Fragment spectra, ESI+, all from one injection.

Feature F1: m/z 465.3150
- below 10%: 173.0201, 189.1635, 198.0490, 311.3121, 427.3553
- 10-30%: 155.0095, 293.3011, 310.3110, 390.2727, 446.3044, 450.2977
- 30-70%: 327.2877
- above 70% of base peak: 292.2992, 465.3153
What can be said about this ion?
A weak lead: LPE O-18:2, C23H46NO6P, [M+H]+. What was isolated is the M+1 isotope of that ion. Retention time: 460 s.

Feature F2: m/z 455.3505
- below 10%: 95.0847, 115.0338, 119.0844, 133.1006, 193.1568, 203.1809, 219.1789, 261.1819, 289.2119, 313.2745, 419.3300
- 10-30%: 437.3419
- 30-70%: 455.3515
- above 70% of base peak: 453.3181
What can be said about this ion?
The ion is C30H47O3+. This scan alone may not settle the call. Much of the strong signal is not assigned to this ion. Retention time: 463 s.

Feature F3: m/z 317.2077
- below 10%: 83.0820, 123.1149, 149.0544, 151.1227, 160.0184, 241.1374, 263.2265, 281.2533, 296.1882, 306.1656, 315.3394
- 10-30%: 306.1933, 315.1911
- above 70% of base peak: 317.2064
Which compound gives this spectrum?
The ion is C18H30NaO3+. Another ion of the same compound would help confirm this. Retention time: 464 s.

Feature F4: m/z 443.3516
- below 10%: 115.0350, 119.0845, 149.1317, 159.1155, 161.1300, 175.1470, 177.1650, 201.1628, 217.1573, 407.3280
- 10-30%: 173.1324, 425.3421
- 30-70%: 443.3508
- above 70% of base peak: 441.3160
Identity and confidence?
The ion is C29H47O3+. This scan alone may not settle the call. Retention time: 469 s.

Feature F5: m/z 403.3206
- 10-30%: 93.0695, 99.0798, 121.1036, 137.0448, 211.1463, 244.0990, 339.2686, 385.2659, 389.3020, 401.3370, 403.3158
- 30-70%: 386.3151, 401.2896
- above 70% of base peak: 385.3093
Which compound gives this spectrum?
Ion formula probably C26H43O3+. Retention time: 474 s.
Peaks:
- 93.0695: C7H9+
- 99.0798: C6H11O+
- 211.1463: C16H19+
- 339.2686: C24H35O+
- 385.3093: C26H41O2+
- 389.3020: C25H41O3+
- 403.3158: C26H43O3+ (precursor)

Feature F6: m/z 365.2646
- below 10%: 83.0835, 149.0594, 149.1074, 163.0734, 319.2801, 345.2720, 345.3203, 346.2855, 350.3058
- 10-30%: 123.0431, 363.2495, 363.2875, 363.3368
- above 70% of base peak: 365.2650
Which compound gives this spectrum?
No confident formula. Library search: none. Retention time: 479 s.

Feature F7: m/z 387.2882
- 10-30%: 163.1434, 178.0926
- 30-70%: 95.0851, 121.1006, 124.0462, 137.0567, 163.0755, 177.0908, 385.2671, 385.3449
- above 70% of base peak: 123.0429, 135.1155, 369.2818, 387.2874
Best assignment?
The ion is C25H39O3+. Retention time: 482 s.

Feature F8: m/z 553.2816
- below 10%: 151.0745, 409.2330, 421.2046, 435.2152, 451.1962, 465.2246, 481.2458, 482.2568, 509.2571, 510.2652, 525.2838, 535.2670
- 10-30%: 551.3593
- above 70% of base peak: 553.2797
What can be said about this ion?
Precursor loses H2O to 535.2670, CO to 525.2838. No confident formula. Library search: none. Retention time: 484 s.

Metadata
Organism: Mus musculus
Acquired on: Bruker impact HD (Q-TOF)
Preparation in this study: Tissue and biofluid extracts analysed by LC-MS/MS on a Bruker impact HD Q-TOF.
Treatment: poly(I:C) (maternal immune stimulation)
Material: feces
Time: embryonic day 17.5
Dataset: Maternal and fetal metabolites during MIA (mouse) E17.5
Keywords: Microbiome, pregnancy, fetomaternal
Repository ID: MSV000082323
